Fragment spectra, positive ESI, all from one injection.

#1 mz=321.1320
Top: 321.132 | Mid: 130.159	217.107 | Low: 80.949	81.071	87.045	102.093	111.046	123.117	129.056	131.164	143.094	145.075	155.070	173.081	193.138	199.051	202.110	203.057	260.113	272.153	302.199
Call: Fragments with one fitting formula: 130.159 C8H20N+, 111.046 C6H7O2+, 102.093 C5H12NO+, 81.071 C6H9+. RT 0.3 min.

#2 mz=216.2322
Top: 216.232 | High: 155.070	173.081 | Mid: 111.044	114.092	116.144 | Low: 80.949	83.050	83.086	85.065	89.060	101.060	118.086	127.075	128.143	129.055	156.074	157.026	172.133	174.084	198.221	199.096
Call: Neutral losses: H2O to 198.221. Fragments with one fitting formula: 128.143 C8H18N+, 116.144 C7H18N+. RT 0.3 min.

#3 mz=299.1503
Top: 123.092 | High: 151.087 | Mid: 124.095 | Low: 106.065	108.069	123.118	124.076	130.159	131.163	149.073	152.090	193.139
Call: Formula candidates: C16H19N4O2+ 0.33. Fragments with one fitting formula: 106.065 C7H8N+. RT 0.3 min.

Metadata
Organism or sample type: Homo sapiens
Instrument: Q Exactive
Study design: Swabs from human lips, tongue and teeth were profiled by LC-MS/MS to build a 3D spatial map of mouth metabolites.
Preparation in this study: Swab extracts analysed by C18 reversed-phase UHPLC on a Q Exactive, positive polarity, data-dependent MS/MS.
Method: C18 RP-UHPLC, Q Exactive, positive mode
Material: mouth swab
Dataset: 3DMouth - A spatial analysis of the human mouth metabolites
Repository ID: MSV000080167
